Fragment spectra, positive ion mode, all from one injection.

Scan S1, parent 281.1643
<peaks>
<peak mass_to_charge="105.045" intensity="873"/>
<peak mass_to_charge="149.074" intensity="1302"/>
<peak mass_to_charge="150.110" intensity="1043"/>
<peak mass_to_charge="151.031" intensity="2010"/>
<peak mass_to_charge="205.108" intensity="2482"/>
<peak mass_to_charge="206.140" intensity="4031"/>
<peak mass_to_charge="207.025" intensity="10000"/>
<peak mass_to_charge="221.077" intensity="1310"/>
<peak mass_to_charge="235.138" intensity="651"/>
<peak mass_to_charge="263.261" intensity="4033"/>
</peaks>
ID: Fragments with one fitting formula: 105.045 C6H5N2+. RT 715 s.

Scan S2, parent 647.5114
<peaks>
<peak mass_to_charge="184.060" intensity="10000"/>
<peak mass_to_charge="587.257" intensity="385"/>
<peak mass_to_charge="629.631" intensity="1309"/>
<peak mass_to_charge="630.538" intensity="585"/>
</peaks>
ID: Candidate ion formulas, none certain: C35H72N2O6P+, score 0.21. RT 814 s.

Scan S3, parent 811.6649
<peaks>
<peak mass_to_charge="146.982" intensity="1180" label="C2H5NaO4P+"/>
<peak mass_to_charge="184.074" intensity="1362"/>
<peak mass_to_charge="606.619" intensity="353"/>
<peak mass_to_charge="628.600" intensity="7007"/>
<peak mass_to_charge="752.593" intensity="10000" label="C42H84NNaO6P+ loss of C3H9N"/>
<peak mass_to_charge="753.601" intensity="446"/>
<peak mass_to_charge="811.667" intensity="2194" label="precursor"/>
</peaks>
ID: Probably SM 40:0;O2, C45H93N2O6P, as [M+Na]+. RT 1407 s.

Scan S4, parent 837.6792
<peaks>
<peak mass_to_charge="146.982" intensity="2147" label="C2H5NaO4P+"/>
<peak mass_to_charge="184.074" intensity="435"/>
<peak mass_to_charge="632.635" intensity="599" label="C42H82NO2+"/>
<peak mass_to_charge="654.615" intensity="10000" label="C42H81NNaO2+ loss of C5H14NO4P"/>
<peak mass_to_charge="655.621" intensity="699"/>
<peak mass_to_charge="778.607" intensity="5576" label="C44H86NNaO6P+ loss of C3H9N"/>
<peak mass_to_charge="779.614" intensity="462"/>
<peak mass_to_charge="837.678" intensity="664" label="precursor"/>
</peaks>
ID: Probably SM 42:1;O2, C47H95N2O6P, as [M+Na]+. RT 1408 s.

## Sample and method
Organism: Homo sapiens
This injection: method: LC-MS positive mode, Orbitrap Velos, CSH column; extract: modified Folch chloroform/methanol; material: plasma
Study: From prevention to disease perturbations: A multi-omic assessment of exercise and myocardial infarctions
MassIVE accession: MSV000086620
